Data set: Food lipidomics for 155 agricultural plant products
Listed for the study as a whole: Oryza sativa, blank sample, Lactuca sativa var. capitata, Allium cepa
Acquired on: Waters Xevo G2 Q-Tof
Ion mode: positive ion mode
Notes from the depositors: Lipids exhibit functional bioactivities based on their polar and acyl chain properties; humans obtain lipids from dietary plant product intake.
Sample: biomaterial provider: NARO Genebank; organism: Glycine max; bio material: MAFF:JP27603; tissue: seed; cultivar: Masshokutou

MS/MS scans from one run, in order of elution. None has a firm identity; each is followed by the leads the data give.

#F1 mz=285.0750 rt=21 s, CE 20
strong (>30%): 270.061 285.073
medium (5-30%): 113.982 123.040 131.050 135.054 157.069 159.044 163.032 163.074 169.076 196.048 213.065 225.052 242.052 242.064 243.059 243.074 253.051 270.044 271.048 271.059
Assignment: No annotation.

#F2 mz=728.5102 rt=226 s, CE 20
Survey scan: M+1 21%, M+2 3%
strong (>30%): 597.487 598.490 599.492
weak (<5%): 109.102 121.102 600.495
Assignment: Tentatively CCC=CCC=CCC=CCCCCCCCC(=O)OC(COC(=O)CCCCCCCC=CCC=CCCCCC)COP(=O)(O)OC or a related isomer (C40H69O8P, [M+NH4]+). What was isolated is the M+2 isotope of that ion.

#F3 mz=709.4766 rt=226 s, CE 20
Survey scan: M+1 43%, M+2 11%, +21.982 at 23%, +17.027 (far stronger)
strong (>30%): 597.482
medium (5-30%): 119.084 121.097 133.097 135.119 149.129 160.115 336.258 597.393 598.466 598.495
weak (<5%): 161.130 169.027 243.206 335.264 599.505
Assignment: [M+H]+ of C40H69O8P; probably CCC=CCC=CCC=CCCCCCCCC(=O)OC(COC(=O)CCCCCCCC=CCC=CCCCCC)COP(=O)(O)OC or a near isomer. Class: Glycerophospholipids.
Candidates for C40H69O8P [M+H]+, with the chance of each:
  CCC=CCC=CCC=CCCCCCCCC(=O)OC(COC(=O)CCCCCCCC=CCC=CCCCCC)COP(=O)(O)OC: 0.22
  CCC=CCC=CCC=CCCCCCCCCCC(=O)OC(COC(=O)CCCCCCCC=CCC=CCCC)COP(=O)(O)OC: 0.18
  CCC=CCC=CCC=CCC=CCCCCCCCCC(=O)OC(COC(=O)CCCCCCCC=CCCCC)COP(=O)(O)OC: 0.09
  CCC=CCC=CCC=CCC=CCCCCCCC(=O)OC(COC(=O)CCCCCCCC=CCCCCCC)COP(=O)(O)OC: 0.08
  CCC=CCC=CCC=CCCCCCC(=O)OC(COC(=O)CCCCCCCCCC=CCC=CCCCCC)COP(=O)(O)OC: 0.06
  other: 0.37
Assigned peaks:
  597.393 C33H58O7P+
  598.495 C39H66O4+•

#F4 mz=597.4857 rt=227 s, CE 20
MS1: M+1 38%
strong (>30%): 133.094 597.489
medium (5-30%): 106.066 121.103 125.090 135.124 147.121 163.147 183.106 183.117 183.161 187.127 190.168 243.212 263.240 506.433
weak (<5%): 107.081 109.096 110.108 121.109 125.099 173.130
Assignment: Low-mass fragments fit 107.081 C3H11N2O2+, 106.066 C7H8N+.

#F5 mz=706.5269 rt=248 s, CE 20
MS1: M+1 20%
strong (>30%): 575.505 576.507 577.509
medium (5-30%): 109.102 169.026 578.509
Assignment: The ion is C38H75NO8P+. What was isolated is the M+2 isotope of that ion.

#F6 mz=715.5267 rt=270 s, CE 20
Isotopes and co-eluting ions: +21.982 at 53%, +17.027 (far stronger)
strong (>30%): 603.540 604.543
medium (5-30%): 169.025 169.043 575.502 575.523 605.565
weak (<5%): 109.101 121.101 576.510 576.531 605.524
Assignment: Best ion formula, uncertain: C40H76O8P+.

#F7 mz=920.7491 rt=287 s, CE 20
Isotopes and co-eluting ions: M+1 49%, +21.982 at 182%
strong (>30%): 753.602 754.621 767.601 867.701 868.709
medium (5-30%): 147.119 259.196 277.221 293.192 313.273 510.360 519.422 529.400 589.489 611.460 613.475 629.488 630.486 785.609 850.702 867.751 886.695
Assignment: Best ion formula, uncertain: C55H102NO9+.

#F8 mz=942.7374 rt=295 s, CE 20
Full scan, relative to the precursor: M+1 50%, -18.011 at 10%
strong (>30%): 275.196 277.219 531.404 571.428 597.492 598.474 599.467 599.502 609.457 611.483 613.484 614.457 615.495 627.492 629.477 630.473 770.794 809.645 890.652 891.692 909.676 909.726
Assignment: No annotation.

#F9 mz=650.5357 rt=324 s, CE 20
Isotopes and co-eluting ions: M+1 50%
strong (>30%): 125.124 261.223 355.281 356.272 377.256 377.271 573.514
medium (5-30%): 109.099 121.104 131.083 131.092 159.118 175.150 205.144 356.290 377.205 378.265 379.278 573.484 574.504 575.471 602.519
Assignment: Best ion formula, uncertain: C39H72NO6+. This scan alone may not settle the call.

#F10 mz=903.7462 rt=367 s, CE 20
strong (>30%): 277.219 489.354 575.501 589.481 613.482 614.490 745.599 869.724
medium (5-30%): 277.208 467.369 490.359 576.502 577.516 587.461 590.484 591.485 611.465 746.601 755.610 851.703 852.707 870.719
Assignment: The ion is C55H100NO8+. Class: Glycerolipids. What was isolated is the M+1 isotope of that ion.

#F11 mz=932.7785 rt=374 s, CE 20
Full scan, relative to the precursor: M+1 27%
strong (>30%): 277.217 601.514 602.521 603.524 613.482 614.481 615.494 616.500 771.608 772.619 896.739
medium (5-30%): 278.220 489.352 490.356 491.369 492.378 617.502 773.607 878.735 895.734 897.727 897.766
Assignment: The ion is C57H104NO8+. What was isolated is the M+2 isotope of that ion.

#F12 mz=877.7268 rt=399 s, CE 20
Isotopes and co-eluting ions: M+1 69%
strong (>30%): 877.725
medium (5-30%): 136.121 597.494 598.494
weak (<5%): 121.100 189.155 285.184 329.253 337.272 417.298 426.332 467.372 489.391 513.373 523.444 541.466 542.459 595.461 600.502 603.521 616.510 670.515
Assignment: Unknown.

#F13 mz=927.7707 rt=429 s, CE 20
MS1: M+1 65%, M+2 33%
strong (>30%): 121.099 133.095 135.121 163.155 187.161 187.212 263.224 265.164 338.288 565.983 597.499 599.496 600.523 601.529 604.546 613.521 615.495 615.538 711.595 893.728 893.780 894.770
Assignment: The ion is C57H103N2O7+. This ion alone may not settle the call.
Assigned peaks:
  263.224 C17H29NO+•
  265.164 C12H25O6+
  597.499 C38H65N2O3+
  599.496 C34H67N2O6+
  601.529 C38H69N2O3+
  604.546 C42H70NO+
  613.521 C40H69O4+
  615.495 C34H67N2O7+
  615.538 C40H71O4+
  711.595 C46H79O5+

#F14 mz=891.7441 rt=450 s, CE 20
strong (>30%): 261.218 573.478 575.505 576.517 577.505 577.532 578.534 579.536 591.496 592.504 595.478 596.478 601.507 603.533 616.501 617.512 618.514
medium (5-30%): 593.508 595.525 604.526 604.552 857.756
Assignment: Likely formula C58H98O6 ([M+H]+, ion C58H99O6+).

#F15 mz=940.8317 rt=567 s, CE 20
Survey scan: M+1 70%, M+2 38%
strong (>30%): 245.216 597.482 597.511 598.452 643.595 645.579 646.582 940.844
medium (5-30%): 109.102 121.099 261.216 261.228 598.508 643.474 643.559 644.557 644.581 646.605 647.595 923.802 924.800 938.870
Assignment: The ion is C60H110NO6+. This scan alone may not settle the call.

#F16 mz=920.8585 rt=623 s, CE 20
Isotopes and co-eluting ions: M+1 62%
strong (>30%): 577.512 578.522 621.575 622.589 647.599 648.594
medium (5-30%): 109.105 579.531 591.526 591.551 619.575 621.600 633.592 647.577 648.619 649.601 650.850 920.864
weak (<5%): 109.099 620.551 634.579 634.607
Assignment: The ion is C58H114NO6+. This scan alone may not settle the call.
